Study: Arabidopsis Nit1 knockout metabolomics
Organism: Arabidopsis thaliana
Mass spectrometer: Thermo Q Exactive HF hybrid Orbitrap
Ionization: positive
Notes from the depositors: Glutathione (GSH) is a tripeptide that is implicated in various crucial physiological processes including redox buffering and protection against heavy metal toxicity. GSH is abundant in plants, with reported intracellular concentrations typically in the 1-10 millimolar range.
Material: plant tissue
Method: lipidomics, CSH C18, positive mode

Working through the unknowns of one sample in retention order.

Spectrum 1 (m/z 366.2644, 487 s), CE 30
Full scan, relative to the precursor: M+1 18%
very strong [above 50% of base peak] at m/z 88.1122 [C5H14N+].
medium [5-20%] at m/z 88.0758 [C4H10NO+].
weak [below 5%] at m/z 171.8253,219.8391.
Result: Tentative composition C21H36NO4+. Confidence 0.81.

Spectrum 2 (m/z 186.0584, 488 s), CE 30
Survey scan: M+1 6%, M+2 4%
very strong [above 50% of base peak] at m/z 186.0583 [precursor].
medium [5-20%] at m/z 106.0653 [C7H8N+ (loss of CH4O2S)].
weak [below 5%] at m/z 93.0574 [C6H7N+•],168.0478 [C8H10NOS+ (loss of H2O)].
Result: Tentative composition C8H12NO2S+. This spectrum alone may not be enough to confirm it. Confidence 0.82.

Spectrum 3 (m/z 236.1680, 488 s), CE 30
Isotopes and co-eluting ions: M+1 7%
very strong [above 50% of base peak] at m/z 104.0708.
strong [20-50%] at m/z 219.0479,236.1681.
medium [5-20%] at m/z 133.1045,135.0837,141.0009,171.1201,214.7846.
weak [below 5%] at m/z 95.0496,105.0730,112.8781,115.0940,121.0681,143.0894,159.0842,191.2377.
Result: Tentative formulas, best first: C11H26NO2S+ (score 0.58, explains 68%). Top candidate: [M+H]+ of C11H25NO2S. Under C11H26NO2S+: peaks explained: 171.1201 C10H19S+, 135.0837 C6H15OS+, 133.1045 C7H17S+, 104.0708 C4H10NO2+.

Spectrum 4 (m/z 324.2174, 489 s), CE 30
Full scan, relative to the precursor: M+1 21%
very strong [above 50% of base peak] at m/z 149.0234 [C8H5O3+].
medium [5-20%] at m/z 72.9729,147.0770,205.0867,219.1043,298.9433.
Result: Likely Dipentyl phthalate, CCCCCOC(=O)c1ccccc1C(=O)OCCCCC or a close isomer (C18H26O4, [M+NH4]+). Confidence 0.80.
Ranked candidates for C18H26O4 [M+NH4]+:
  Dipentyl phthalate, CCCCCOC(=O)c1ccccc1C(=O)OCCCCC, p=11%
  1-O-butyl 2-O-hexyl benzene-1,2-dicarboxylate, CCCCCCOC(=O)c1ccccc1C(=O)OCCCC, p=9%
  CCCCOC(=O)c1ccccc1C(=O)OCC(CC)CC, p=6%
  CC(C)CCCOC(=O)c1ccccc1C(=O)OCC(C)C, p=5%
  1-O-hexyl 2-O-(2-methylpropyl) benzene-1,2-dicarboxylate, CCCCCCOC(=O)c1ccccc1C(=O)OCC(C)C, p=4%
  not listed, p=65%

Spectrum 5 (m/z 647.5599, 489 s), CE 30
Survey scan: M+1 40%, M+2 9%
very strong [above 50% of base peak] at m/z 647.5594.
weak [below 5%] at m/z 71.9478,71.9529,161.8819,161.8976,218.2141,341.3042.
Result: The ion is C39H76NaO5+. Another ion of the same compound would help confirm this.

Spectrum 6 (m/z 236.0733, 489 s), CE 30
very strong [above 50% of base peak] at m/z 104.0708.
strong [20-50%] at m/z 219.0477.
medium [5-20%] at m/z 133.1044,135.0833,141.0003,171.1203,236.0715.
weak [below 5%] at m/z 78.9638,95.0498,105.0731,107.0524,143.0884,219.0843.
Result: Precursor loses NH3 to 219.0477. By mass alone: 104.0708 C4H10NO2+. The spectrum may be mixed.

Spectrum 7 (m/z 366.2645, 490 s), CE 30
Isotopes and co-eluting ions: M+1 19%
very strong [above 50% of base peak] at m/z 88.1122 [C5H14N+].
medium [5-20%] at m/z 88.0757 [C4H10NO+].
weak [below 5%] at m/z 79.0771,91.0314,129.1697,217.9952,236.0723.
Result: Tentative composition C21H36NO4+. Confidence 0.78.

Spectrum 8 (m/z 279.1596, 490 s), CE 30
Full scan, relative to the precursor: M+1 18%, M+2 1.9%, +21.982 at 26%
very strong [above 50% of base peak] at m/z 149.0235 [C8H5O3+].
weak [below 5%] at m/z 205.0860.
Result: [M+H]+ of C16H22O4; a weak lead is Dibutyl phthalate, CCCCOC(=O)c1ccccc1C(=O)OCCCC or something close to it. Likely class: Benzene and substituted derivatives. Confidence 0.61.
Ranked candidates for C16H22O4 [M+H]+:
  Dibutyl phthalate, CCCCOC(=O)c1ccccc1C(=O)OCCCC, p=48%
  Diisobutyl phthalate, CC(C)COC(=O)c1ccccc1C(=O)OCC(C)C, p=7%
  Octyl hydrogen phthalate, CCCCCCCCOC(=O)c1ccccc1C(=O)O, p=5%
  MEHP, CCCCC(CC)COC(=O)c1ccccc1C(=O)O, p=4%
  not listed, p=36%

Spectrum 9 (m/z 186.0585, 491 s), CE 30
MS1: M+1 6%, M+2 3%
very strong [above 50% of base peak] at m/z 186.0584 [precursor].
medium [5-20%] at m/z 106.0653 [C7H8N+ (loss of CH4O2S)].
weak [below 5%] at m/z 93.0577 [C6H7N+•],168.0478 [C8H10NOS+ (loss of H2O)].
Result: Tentative composition C8H12NO2S+. This spectrum alone may not be enough to confirm it. Confidence 0.80.

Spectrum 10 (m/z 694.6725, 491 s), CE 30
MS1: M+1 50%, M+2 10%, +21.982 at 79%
very strong [above 50% of base peak] at m/z 676.6614 [C44H86NO3+ (loss of H2O)].
strong [20-50%] at m/z 262.2532 [C18H32N+],280.2639 [C18H34NO+],298.2746 [C18H36NO2+],694.6705 [precursor].
medium [5-20%] at m/z 71.0856 [C5H11+],81.0700 [C6H9+],95.0857 [C7H11+],109.1013 [C8H13+],263.2379 [C18H31O+],316.2845 [C18H38NO3+],396.4220,658.6501 [C44H84NO2+ (loss of 2 H2O)].
weak [below 5%] at m/z 79.0544,83.0860 [C6H11+],85.1017 [C6H13+],90.0554,91.0547,93.0704,97.1017,119.0864 [C9H11+],121.1017,123.1176,133.1019,137.1327,245.2271,250.2550,640.6364.
Result: Probably Cer 44:1;O3, C44H87NO4, as [M+H]+. Confidence 0.71.

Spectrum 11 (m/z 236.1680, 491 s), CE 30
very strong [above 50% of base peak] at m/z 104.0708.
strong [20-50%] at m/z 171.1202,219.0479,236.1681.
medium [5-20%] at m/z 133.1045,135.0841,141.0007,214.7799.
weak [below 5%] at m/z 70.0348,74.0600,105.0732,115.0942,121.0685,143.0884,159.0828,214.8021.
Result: By mass alone: 104.0708 C4H10NO2+. Tentative formulas, best first: C11H26NO2S+ (score 0.49, explains 60%). The spectrum may be mixed.

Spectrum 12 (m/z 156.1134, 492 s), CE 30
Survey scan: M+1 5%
very strong [above 50% of base peak] at m/z 111.0918 [C6H11N2+ (loss of CH3NO)].
medium [5-20%] at m/z 84.0810 [C5H10N+ (loss of C2H4N2O)],112.0759 [C6H10NO+ (loss of CH4N2)],156.1136 [precursor].
Result: Likely formula C7H13N3O ([M+H]+, ion C7H14N3O+). Likely class: Carboxylic acids and derivatives. Confidence 0.71.

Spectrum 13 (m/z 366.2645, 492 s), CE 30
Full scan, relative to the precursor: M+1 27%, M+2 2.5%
very strong [above 50% of base peak] at m/z 88.1123 [C5H14N+].
medium [5-20%] at m/z 88.0757 [C4H10NO+].
weak [below 5%] at m/z 105.0833,218.0031,236.0714,276.3188.
Result: Tentative composition C21H36NO4+. Confidence 0.78.

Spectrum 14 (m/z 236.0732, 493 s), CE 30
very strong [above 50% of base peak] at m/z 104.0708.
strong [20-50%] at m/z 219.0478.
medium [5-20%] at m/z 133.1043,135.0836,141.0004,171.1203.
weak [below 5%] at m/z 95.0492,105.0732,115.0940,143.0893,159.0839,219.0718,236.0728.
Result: By mass alone: 104.0708 C4H10NO2+. The spectrum may be mixed.

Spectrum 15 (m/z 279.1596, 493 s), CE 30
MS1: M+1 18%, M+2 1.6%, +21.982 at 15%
very strong [above 50% of base peak] at m/z 149.0236 [C8H5O3+].
weak [below 5%] at m/z 205.0865.
Result: [M+H]+ of C16H22O4; a weak lead is Dibutyl phthalate, CCCCOC(=O)c1ccccc1C(=O)OCCCC or something close to it. Likely class: Benzene and substituted derivatives. Confidence 0.64.
Ranked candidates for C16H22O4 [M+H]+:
  Dibutyl phthalate, CCCCOC(=O)c1ccccc1C(=O)OCCCC, p=47%
  Diisobutyl phthalate, CC(C)COC(=O)c1ccccc1C(=O)OCC(C)C, p=8%
  Octyl hydrogen phthalate, CCCCCCCCOC(=O)c1ccccc1C(=O)O, p=5%
  MEHP, CCCCC(CC)COC(=O)c1ccccc1C(=O)O, p=4%
  not listed, p=36%

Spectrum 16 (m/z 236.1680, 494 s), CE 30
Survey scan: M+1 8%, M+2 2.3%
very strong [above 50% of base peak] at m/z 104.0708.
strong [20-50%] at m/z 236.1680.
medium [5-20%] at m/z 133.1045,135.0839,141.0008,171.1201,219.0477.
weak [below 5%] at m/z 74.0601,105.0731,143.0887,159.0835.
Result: Tentative formulas, best first: C11H26NO2S+ (score 0.87, explains 75%). Under C11H26NO2S+: main product ions: 171.1201 C10H19S+, 135.0839 C6H15OS+, 133.1045 C7H17S+, 104.0708 C4H10NO2+.

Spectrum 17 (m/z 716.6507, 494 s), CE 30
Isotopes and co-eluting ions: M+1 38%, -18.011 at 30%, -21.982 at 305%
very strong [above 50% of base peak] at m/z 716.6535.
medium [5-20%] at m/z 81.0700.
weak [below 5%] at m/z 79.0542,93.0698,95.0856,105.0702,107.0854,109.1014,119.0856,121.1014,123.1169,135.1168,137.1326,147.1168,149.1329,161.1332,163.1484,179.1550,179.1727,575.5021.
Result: By mass alone: 163.1484 C12H19+, 161.1332 C12H17+, 149.1329 C11H17+, 147.1168 C11H15+, 137.1326 C10H17+, 135.1168 C10H15+, 123.1169 C9H15+, 121.1014 C9H13+, 119.0856 C9H11+, 109.1014 C8H13+, 107.0854 C8H11+, 105.0702 C8H9+, 95.0856 C7H11+, 93.0698 C7H9+, 81.0700 C6H9+, 79.0542 C6H7+.

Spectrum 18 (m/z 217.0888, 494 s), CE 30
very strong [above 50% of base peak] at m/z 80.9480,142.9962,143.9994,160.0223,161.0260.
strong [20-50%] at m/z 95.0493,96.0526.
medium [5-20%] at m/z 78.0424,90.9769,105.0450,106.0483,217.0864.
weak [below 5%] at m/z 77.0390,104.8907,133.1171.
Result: Precursor loses C4H8 to 161.0260. By mass alone: 95.0493 C6H7O+.

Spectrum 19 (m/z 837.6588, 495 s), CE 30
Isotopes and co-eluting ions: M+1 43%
very strong [above 50% of base peak] at m/z 837.6586 [precursor].
weak [below 5%] at m/z 93.0691 [C7H9+],93.0766,441.2827 [C22H42NaO7+].
Result: Likely Sitoindoside I, CCCCCCCCCCCCCCCC(=O)OCC1OC(OC2CCC3(C)C(=CCC4C3CCC3(C)C(C(C)CCC(CC)C(C)C)CCC43)C2)C(O)C(O)C1O or a close isomer (C51H90O7, [M+Na]+). Likely class: Steroids and steroid derivatives. Confidence 0.85.
Ranked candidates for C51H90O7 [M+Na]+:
  Sitoindoside I, CCCCCCCCCCCCCCCC(=O)OCC1OC(OC2CCC3(C)C(=CCC4C3CCC3(C)C(C(C)CCC(CC)C(C)C)CCC43)C2)C(O)C(O)C1O, p=33%
  CCCCCCCCCCCCCCCC(=O)OC1C(OC2CCC3(C)C(=CCC4C3CCC3(C)C(C(C)CCC(CC)C(C)C)CCC43)C2)OC(CO)C(O)C1O, p=6%
  CCCCCCCCCCCCCCCC(=O)OC1C(CO)OC(OC2CCC3(C)C(=CCC4C3CCC3(C)C(C(C)CCC(CC)C(C)C)CCC43)C2)C(O)C1O, p=5%
  CCCCCCCCCCCCCCCC(=O)OC1C(O)C(CO)OC(OC2CCC3(C)C(=CCC4C3CCC3(C)C(C(C)CCC(CC)C(C)C)CCC43)C2)C1O, p=4%
  CCC(CCC(C)C1CCC2C3CC=C4CC(OC5OC(COC(=O)CCCCCCCCCCCCC(C)C)C(O)C(O)C5O)CCC4(C)C3CCC12C)C(C)C, p=4%
  not listed, p=48%
